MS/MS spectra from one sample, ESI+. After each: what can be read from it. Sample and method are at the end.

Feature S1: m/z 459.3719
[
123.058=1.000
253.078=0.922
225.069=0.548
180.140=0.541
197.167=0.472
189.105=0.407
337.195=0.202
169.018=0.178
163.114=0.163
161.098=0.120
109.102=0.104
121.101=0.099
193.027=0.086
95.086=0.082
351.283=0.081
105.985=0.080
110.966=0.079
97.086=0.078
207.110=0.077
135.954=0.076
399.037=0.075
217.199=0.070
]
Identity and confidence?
Fragments with one fitting formula: 163.114 C11H15O+, 109.102 C8H13+, 95.086 C7H11+. Formula: undetermined. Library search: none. Eluted at 27.9 min.

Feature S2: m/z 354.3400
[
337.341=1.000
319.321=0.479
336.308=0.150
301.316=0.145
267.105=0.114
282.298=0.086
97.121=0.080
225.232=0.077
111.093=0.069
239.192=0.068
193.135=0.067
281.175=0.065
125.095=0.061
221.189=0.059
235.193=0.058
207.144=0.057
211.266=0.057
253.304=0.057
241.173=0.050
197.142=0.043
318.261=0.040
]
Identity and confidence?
The ion is C22H44NO2+. A better scan would help confirm this. Some main peaks are unassigned, so the spectrum may be mixed. Eluted at 28.1 min.

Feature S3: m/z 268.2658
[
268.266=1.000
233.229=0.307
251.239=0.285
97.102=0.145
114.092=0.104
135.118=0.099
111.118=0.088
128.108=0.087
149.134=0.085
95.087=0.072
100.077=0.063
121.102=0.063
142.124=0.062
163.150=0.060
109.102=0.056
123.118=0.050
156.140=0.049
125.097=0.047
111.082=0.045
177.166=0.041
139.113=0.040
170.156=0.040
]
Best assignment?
Likely the lipid FA 17:1 amide (C17H33NO, [M+H]+). Eluted at 28.2 min.
Fragment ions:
- m/z 268.266 C17H34NO+ (precursor)
- m/z 251.239 C17H31O+
- m/z 233.229 C17H29+
- m/z 170.156 C10H20NO+
- m/z 156.140 C9H18NO+
- m/z 142.124 C8H16NO+
- m/z 139.113 C9H15O+
- m/z 135.118 C10H15+
- m/z 128.108 C7H14NO+
- m/z 125.097 C8H13O+
- m/z 123.118 C9H15+
- m/z 121.102 C9H13+
- m/z 114.092 C6H12NO+
- m/z 111.118 C8H15+
- m/z 111.082 C7H11O+
- m/z 109.102 C8H13+
- m/z 100.077 C5H10NO+
- m/z 97.102 C7H13+
- m/z 95.087 C7H11+

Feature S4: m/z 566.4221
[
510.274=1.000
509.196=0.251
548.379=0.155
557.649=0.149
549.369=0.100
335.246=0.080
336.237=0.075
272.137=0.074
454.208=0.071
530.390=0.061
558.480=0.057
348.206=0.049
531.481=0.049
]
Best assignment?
Tentative composition C29H61NO7P+. Eluted at 28.5 min.

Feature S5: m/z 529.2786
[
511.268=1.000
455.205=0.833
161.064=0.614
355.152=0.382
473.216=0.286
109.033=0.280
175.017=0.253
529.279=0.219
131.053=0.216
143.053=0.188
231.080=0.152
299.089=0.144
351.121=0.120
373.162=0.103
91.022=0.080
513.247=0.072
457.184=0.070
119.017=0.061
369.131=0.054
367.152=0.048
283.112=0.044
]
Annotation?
Losses from the precursor: H2O to 511.268, C4H8 to 473.216. Formula candidates: C27H46O6PS+, score 0.08. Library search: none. Eluted at 28.6 min.

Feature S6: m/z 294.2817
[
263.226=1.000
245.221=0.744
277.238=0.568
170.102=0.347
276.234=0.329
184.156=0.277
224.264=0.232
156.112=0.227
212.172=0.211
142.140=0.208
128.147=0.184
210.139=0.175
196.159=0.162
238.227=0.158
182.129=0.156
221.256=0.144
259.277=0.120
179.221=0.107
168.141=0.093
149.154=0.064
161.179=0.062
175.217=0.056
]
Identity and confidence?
Tentative composition C19H36NO+. Some main peaks are unassigned, so the spectrum may be mixed. Eluted at 28.6 min.

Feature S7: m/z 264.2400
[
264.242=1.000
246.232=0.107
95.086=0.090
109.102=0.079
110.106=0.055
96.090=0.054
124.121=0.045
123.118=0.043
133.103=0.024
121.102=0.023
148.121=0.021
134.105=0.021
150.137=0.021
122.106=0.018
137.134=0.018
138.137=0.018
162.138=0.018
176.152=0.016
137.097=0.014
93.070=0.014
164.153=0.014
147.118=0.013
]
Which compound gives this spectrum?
Formula: undetermined. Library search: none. Eluted at 28.9 min.

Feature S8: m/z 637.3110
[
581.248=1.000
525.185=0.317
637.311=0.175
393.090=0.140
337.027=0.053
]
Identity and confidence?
Losses from the precursor: C4H8 to 581.248. Formula candidates: C29H49O15+, score 0.69. If right, neutral C29H48O15, [M+H]+. If C29H49O15+: main product ions: 581.248 C25H41O15+, 525.185 C21H33O15+, 393.090 C11H21O15+, 337.027 C7H13O15+. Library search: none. Eluted at 29.2 min.

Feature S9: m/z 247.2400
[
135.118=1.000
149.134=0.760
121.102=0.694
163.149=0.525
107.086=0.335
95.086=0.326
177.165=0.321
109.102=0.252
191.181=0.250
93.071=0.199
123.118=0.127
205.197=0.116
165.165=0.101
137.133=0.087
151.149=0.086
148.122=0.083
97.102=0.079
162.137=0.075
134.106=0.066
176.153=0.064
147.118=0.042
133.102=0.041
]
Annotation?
Fragments with one fitting formula: 97.102 C7H13+. Formula candidates: C13H31N2O2+, score 0.09. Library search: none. Eluted at 29.4 min.

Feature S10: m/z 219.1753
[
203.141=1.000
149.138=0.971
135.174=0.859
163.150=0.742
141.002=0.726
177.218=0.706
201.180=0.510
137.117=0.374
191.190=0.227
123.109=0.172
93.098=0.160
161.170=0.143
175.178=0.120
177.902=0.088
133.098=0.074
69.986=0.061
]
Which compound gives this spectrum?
Fragments with one fitting formula: 163.150 C12H19+. Formula: undetermined. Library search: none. Eluted at 29.8 min.

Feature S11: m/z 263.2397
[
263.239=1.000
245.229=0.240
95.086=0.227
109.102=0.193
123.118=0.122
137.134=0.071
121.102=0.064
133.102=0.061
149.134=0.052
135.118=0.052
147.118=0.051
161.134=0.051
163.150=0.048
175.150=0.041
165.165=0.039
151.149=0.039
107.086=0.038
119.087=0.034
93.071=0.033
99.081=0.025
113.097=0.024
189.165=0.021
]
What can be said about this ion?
The ion is C18H31O+. Likely class: Fatty Acyls. Eluted at 30.2 min.
Fragment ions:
- m/z 263.239 C18H31O+ (precursor)
- m/z 245.229 C18H29+
- m/z 189.165 C14H21+
- m/z 175.150 C13H19+
- m/z 165.165 C12H21+
- m/z 163.150 C12H19+
- m/z 161.134 C12H17+
- m/z 151.149 C11H19+
- m/z 149.134 C11H17+
- m/z 147.118 C11H15+
- m/z 137.134 C10H17+
- m/z 135.118 C10H15+
- m/z 133.102 C10H13+
- m/z 123.118 C9H15+
- m/z 121.102 C9H13+
- m/z 119.087 C9H11+
- m/z 113.097 C7H13O+
- m/z 109.102 C8H13+
- m/z 107.086 C8H11+
- m/z 99.081 C6H11O+
- m/z 95.086 C7H11+
- m/z 93.071 C7H9+

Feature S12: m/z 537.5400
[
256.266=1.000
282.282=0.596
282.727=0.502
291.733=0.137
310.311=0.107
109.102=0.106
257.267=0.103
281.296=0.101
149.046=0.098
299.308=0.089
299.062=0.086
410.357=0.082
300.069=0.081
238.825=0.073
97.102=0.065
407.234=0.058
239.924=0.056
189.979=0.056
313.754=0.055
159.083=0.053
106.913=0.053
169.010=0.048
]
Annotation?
[M+H]+ of C34H68N2O2; a weak lead is N-[1-(hexadecanoylamino)ethyl]hexadecanamide, CCCCCCCCCCCCCCCC(=O)NC(C)NC(=O)CCCCCCCCCCCCCCC or something close to it. Eluted at 30.5 min.
Fragment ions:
- m/z 299.308 C18H39N2O+
- m/z 282.282 C18H36NO+
- m/z 256.266 C16H34NO+
- m/z 109.102 C8H13+
- m/z 97.102 C7H13+
Possible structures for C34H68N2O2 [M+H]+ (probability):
- N-[1-(hexadecanoylamino)ethyl]hexadecanamide, CCCCCCCCCCCCCCCC(=O)NC(C)NC(=O)CCCCCCCCCCCCCCC (0.23)
- N-[2-(hexadecanoylamino)ethyl]hexadecanamide, CCCCCCCCCCCCCCCC(=O)NCCNC(=O)CCCCCCCCCCCCCCC (0.04)
- not listed (0.73)

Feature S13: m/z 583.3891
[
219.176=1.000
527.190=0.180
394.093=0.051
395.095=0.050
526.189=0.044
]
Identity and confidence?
Formula candidates: C32H55O9+, score 0.09. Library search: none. Eluted at 30.6 min.

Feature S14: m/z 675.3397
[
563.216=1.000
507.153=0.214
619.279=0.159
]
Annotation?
Formula candidates: C34H52NaO12+, score 0.30. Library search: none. Eluted at 30.8 min.

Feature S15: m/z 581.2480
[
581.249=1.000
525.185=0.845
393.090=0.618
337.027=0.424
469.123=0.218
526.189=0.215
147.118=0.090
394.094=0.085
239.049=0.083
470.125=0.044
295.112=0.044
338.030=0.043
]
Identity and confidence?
Losses from the precursor: C4H8 to 525.185. Fragments with one fitting formula: 147.118 C11H15+. Formula: undetermined. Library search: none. Eluted at 31.3 min.

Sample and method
Organism or sample type: Mus musculus
MS platform: LTQ Orbitrap Velos
Preparation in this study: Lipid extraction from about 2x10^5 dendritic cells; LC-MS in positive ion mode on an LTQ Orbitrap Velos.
Sample: time: 0 h; material: dendritic cells; treatment: untreated; method: lipidomics, positive mode, LTQ Orbitrap Velos
Project: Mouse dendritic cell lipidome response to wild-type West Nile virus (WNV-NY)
